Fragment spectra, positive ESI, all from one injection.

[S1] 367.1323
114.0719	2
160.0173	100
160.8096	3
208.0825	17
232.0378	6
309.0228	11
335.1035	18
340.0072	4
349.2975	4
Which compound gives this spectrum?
Tentatively COC(=O)C(NC(=O)Cc1ccccc1)C1NC(C(=O)O)C(C)(C)S1 (C17H22N2O5S, [M+H]+). This scan alone may not settle the call. RT 236 s.
Structure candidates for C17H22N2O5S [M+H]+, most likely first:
- COC(=O)C(NC(=O)Cc1ccccc1)C1NC(C(=O)O)C(C)(C)S1: 67%
- something else: 33%

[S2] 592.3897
99.0805	22	C6H11O+
133.0856	100	C6H13O3+
143.1063	19	C8H15O2+
151.0988	4
177.1116	23	C8H17O4+
187.1326	14	C10H19O3+
188.1698	3
201.1583	4
231.1577	5	C12H23O4+
384.0688	3
560.7215	3
Identity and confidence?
Tentative composition C26H58NO13+. RT 243 s.
Structure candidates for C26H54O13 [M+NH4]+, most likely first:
- OCCOCCOCCOCCOCCOCCCCOCCOCCOCCOCCOCCOCCO: 16%
- something else: 84%

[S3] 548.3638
94.8711	4
99.0802	27	C6H11O+
103.0757	7	C5H11O2+
117.0903	6	C6H13O2+
133.0855	100	C6H13O3+
143.1062	19	C8H15O2+
177.1114	15	C8H17O4+
187.1323	21	C10H19O3+
220.8018	5
231.1592	5	C12H23O4+
233.7905	6
281.8188	4
382.1051	5
531.3304	5
What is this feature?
Likely formula C24H50O12 ([M+NH4]+, ion C24H54NO12+). Likely class: Organooxygen compounds. RT 247 s.

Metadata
Organism or sample type: Homo sapiens
Acquired on: LTQ Orbitrap Velos
Preparation in this study: MPLEx chloroform/methanol extraction; lipid (organic) phase analysed by LC-MS/MS on LTQ Orbitrap Velos, positive mode, HSS T3 column.
Sample: treatment: mock infection; material: primary human airway epithelial cells; extract: MPLEx chloroform/methanol, organic phase; time: 36 h; method: lipidomics, positive mode, LTQ Orbitrap Velos, HSS T3 column
Dataset: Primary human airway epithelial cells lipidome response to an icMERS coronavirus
